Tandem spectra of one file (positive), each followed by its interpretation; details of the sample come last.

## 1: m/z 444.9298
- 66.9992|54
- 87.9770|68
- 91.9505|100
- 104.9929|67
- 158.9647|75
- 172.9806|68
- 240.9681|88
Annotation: Reads as inorganic or metal-containing ion. Estimated probability 0.65. It comes off at 27.0 min. Energy setting: 27.5.

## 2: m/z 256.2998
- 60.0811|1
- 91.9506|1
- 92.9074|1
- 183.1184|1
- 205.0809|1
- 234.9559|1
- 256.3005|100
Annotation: Ion formula probably C17H38N+. It comes off at 27.3 min. Energy setting: 27.5.

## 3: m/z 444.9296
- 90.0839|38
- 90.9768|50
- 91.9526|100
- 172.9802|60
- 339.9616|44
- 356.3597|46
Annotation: Reads as inorganic or metal-containing ion. Estimated probability 0.65. It comes off at 27.4 min. Energy setting: 27.5.

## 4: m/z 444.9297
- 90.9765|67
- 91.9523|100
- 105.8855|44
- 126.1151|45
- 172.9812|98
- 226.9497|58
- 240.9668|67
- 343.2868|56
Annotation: Reads as inorganic or metal-containing ion. Estimated probability 0.80. It comes off at 27.8 min. Energy setting: 27.5.

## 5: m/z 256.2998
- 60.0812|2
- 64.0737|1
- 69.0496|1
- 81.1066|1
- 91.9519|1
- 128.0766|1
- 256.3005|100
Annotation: The ion is C17H38N+. It comes off at 27.8 min. Energy setting: 27.5.

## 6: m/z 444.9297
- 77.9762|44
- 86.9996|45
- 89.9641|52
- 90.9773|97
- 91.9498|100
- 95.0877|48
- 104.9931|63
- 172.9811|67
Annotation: Reads as inorganic or metal-containing ion. Estimated probability 0.65. It comes off at 28.2 min. Energy setting: 27.5.

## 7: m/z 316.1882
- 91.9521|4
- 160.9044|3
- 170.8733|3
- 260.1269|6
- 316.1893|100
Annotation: Ion formula probably C17H27NNaO3+. This scan alone may not settle the call. It comes off at 28.2 min. Energy setting: 27.5.

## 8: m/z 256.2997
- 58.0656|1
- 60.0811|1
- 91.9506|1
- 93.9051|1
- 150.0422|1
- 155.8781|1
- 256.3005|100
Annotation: The ion is C17H38N+. This scan alone may not settle the call. It comes off at 28.2 min. Energy setting: 27.5.

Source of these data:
Instrument: Thermo Q Exactive Orbitrap
Run type: blank
Title: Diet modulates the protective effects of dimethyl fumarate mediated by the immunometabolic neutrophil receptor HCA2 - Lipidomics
